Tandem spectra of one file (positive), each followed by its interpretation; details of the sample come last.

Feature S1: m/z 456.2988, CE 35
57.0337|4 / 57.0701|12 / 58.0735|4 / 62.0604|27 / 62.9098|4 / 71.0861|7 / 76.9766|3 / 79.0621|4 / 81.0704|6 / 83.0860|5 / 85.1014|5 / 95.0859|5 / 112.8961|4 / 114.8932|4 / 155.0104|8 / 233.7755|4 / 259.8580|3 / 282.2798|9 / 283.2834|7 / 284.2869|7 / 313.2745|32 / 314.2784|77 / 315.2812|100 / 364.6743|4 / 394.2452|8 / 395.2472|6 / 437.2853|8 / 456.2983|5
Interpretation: Tentatively the lipid LPE 16:0 (C21H44NO7P, [M+H]+). The selected precursor is its M+2 isotope peak. Estimated probability 0.60. Retention 85 s.

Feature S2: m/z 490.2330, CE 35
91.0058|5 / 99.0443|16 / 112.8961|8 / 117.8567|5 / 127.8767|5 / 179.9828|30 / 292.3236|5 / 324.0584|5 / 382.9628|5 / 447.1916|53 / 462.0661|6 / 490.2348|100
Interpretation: Tentatively the lipid LPE 16:1 (C21H42NO7P, [M+K]+). This ion alone may not settle the call. Estimated probability 0.53. Retention 85 s.
Fragment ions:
m/z 99.0443 C5H7O2+
m/z 179.9828 C2H8KNO4P+
m/z 447.1916 C19H37KO7P+ (C2H5N lost)
m/z 490.2348 C21H42KNO7P+ (precursor)

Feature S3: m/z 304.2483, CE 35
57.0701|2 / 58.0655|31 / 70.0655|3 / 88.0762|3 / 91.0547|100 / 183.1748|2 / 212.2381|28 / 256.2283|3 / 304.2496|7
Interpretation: Candidate ion formulas, none certain: C16H34NO4+, score 0.94. Under C16H34NO4+: fragment formulas: 212.2381 C14H30N+, 91.0547 C7H7+, 58.0655 C3H8N+. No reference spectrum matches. The spectrum may be mixed. Retention 85 s.

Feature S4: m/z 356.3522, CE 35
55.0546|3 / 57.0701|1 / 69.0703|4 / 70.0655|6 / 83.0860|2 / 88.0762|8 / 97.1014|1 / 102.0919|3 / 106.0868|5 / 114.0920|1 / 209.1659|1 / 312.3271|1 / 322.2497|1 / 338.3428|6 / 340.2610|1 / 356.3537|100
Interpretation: [M+H]+ of C22H45NO2; probably n-oleyldiethanolamine, CCCCCCCCC=CCCCCCCCCN(CCO)CCO or a near isomer. Estimated probability 0.72. Retention 83 s.
Possible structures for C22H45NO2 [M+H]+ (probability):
n-oleyldiethanolamine, CCCCCCCCC=CCCCCCCCCN(CCO)CCO: 0.72
something else: 0.28
Fragment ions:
m/z 55.0546 C4H7+
m/z 57.0701 C4H9+
m/z 69.0703 C5H9+
m/z 70.0655 C4H8N+
m/z 83.0860 C6H11+
m/z 88.0762 C4H10NO+
m/z 97.1014 C7H13+
m/z 102.0919 C5H12NO+
m/z 106.0868 C4H12NO2+
m/z 114.0920 C6H12NO+
m/z 312.3271 C20H42NO+ (C2H4O lost)
m/z 338.3428 C22H44NO+ (H2O lost)
m/z 356.3537 C22H46NO2+ (precursor)

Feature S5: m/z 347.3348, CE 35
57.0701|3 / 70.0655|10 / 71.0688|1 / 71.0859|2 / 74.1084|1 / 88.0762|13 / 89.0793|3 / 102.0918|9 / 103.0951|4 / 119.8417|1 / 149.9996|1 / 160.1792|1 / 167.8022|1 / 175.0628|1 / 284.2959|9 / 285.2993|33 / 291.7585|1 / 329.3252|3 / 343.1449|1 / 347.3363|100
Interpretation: Best ion formula, uncertain: C20H44NO3+. The selected precursor is its M+1 isotope peak. Estimated probability 0.73. Retention 84 s.

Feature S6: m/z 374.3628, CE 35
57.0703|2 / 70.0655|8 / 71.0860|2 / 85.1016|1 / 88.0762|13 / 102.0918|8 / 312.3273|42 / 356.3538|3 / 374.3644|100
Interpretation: [M+H]+ of C22H47NO3; a weak lead is 2-[hexadecyl-[2-(2-hydroxyethoxy)ethyl]amino]ethanol, CCCCCCCCCCCCCCCCN(CCO)CCOCCO or something close to it. Estimated probability 0.61. Retention 83 s.
Possible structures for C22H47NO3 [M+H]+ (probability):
2-[hexadecyl-[2-(2-hydroxyethoxy)ethyl]amino]ethanol, CCCCCCCCCCCCCCCCN(CCO)CCOCCO: 0.61
something else: 0.39
Fragment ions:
m/z 57.0703 C4H9+
m/z 70.0655 C4H8N+
m/z 71.0860 C5H11+
m/z 88.0762 C4H10NO+
m/z 102.0918 C5H12NO+
m/z 312.3273 C20H42NO+ (C2H6O2 lost)
m/z 356.3538 C22H46NO2+ (H2O lost)
m/z 374.3644 C22H48NO3+ (precursor)

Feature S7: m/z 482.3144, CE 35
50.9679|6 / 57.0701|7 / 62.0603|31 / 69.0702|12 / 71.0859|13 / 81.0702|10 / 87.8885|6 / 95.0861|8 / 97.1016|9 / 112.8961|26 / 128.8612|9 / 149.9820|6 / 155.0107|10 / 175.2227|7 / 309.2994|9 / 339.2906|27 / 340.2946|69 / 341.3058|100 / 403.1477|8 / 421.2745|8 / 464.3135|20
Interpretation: Best ion formula, uncertain: C23H47NO7P+. The selected precursor is its M+2 isotope peak. Estimated probability 0.50. Retention 85 s.

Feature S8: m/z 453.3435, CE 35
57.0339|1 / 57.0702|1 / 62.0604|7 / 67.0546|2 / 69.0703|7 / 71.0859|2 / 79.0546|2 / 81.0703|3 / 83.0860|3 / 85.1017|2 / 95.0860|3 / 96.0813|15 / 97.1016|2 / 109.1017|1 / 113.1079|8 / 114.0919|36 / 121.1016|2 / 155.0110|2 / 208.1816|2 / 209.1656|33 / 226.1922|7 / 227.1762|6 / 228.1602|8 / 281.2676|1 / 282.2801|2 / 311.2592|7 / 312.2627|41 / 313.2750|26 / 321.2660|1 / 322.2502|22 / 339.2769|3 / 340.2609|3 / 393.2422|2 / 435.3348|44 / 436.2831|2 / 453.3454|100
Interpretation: Best ion formula, uncertain: C24H45N4O4+. Estimated probability 0.80. The spectrum may be mixed. Retention 85 s.
Fragment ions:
m/z 62.0604 C2H8NO+
m/z 67.0546 C5H7+
m/z 69.0703 C5H9+
m/z 71.0859 C5H11+
m/z 81.0703 C6H9+
m/z 83.0860 C6H11+
m/z 85.1017 C6H13+
m/z 95.0860 C7H11+
m/z 96.0813 C6H10N+
m/z 97.1016 C7H13+
m/z 113.1079 C6H13N2+
m/z 114.0919 C6H12NO+
m/z 208.1816 C12H22N3+
m/z 209.1656 C12H21N2O+
m/z 226.1922 C12H24N3O+
m/z 227.1762 C12H23N2O2+
m/z 228.1602 C12H22NO3+
m/z 282.2801 C18H36NO+
m/z 311.2592 C19H35O3+
m/z 313.2750 C19H37O3+
m/z 322.2502 C18H32N3O2+
m/z 339.2769 C18H35N4O2+
m/z 340.2609 C18H34N3O3+
m/z 435.3348 C24H43N4O3+ (H2O lost)
m/z 453.3454 C24H45N4O4+ (precursor)

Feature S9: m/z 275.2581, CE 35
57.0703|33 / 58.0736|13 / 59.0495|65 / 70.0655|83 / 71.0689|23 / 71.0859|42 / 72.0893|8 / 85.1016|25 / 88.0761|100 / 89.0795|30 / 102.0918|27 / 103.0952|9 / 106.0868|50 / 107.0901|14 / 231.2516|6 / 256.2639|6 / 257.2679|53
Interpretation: Formula: undetermined. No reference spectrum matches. The spectrum may be mixed. Retention 85 s.

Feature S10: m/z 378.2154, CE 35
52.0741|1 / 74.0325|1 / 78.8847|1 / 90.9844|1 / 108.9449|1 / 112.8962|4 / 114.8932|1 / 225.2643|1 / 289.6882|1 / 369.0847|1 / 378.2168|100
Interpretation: Composition C18H33KN3O3+; not identified further. This ion alone may not settle the call. Retention 86 s.

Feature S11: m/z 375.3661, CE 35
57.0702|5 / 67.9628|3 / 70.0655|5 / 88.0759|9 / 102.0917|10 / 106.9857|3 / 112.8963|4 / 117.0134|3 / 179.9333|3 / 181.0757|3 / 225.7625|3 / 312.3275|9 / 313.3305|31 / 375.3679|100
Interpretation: Composition C22H48NO3+; not identified further. The selected precursor is its M+1 isotope peak. Retention 85 s.

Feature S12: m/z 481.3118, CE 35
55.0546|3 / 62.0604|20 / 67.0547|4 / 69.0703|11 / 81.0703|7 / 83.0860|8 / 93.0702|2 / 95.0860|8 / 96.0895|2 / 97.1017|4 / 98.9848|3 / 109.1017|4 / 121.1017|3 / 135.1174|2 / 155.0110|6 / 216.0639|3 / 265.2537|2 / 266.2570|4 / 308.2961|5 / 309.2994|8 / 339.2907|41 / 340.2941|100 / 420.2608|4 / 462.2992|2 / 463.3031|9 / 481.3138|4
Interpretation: Composition C23H47NO7P+; not identified further. The selected precursor is its M+1 isotope peak. Retention 83 s.

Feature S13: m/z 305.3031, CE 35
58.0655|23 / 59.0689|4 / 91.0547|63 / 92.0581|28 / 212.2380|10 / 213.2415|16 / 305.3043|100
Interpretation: [M]+ of C21H38N; a weak lead is Benzododecinium, CCCCCCCCCCCC[N+](C)(C)Cc1ccccc1 or something close to it. The selected precursor is its M+1 isotope peak. Estimated probability 0.57. Retention 83 s.

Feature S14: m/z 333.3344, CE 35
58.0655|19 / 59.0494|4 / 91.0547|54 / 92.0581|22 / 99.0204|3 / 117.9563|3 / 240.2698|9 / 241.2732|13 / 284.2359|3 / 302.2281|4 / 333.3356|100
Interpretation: [M]+ of C23H42N; probably Benzyl-dimethyl-tetradecylammonium, CCCCCCCCCCCCCC[N+](C)(C)Cc1ccccc1 or a near isomer. Likely class: Benzene and substituted derivatives. The selected precursor is its M+1 isotope peak. Estimated probability 0.90. Retention 85 s.

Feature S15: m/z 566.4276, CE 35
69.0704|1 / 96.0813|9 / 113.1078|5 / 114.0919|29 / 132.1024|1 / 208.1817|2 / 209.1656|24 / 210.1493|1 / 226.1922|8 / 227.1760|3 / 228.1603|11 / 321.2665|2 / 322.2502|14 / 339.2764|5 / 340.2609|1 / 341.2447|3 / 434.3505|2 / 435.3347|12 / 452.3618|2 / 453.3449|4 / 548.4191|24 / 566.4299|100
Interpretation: Tentatively O=C1CCCCCNC(=O)CCCCCNC(=O)CCCCCNC(=O)CCCCCNC(=O)CCCCCN1 (C30H55N5O5, [M+H]+). Estimated probability 0.58. Retention 86 s.
Possible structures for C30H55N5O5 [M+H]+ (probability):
O=C1CCCCCNC(=O)CCCCCNC(=O)CCCCCNC(=O)CCCCCNC(=O)CCCCCN1: 0.58
something else: 0.42
Fragment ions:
m/z 96.0813 C6H10N+
m/z 113.1078 C6H13N2+
m/z 114.0919 C6H12NO+
m/z 208.1817 C12H22N3+
m/z 209.1656 C12H21N2O+
m/z 226.1922 C12H24N3O+
m/z 227.1760 C12H23N2O2+
m/z 228.1603 C12H22NO3+
m/z 321.2665 C18H33N4O+
m/z 322.2502 C18H32N3O2+
m/z 339.2764 C18H35N4O2+
m/z 340.2609 C18H34N3O3+
m/z 341.2447 C18H33N2O4+
m/z 434.3505 C24H44N5O2+
m/z 435.3347 C24H43N4O3+
m/z 452.3618 C24H46N5O3+
m/z 453.3449 C24H45N4O4+
m/z 548.4191 C30H54N5O4+ (H2O lost)
m/z 566.4299 C30H56N5O5+ (precursor)

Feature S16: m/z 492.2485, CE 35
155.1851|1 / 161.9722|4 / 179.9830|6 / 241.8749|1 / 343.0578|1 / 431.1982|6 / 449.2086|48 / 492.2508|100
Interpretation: Tentatively the lipid LPE 16:0 (C21H44NO7P, [M+K]+). This ion alone may not settle the call. Estimated probability 0.63. Retention 84 s.
Fragment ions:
m/z 161.9722 C2H6KNO3P+
m/z 179.9830 C2H8KNO4P+
m/z 431.1982 C19H37KO6P+ (C2H7NO lost)
m/z 449.2086 C19H39KO7P+ (C2H5N lost)
m/z 492.2508 C21H44KNO7P+ (precursor)

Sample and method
Source: Vibrio cholerae
Instrument: Thermo Fusion Orbitrap
Study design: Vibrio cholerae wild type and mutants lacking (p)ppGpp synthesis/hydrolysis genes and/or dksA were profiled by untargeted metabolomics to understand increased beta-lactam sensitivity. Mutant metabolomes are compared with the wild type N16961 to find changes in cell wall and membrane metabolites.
Material: bacterial cells
Method: hilic pos
Strain: N16961 background
Sample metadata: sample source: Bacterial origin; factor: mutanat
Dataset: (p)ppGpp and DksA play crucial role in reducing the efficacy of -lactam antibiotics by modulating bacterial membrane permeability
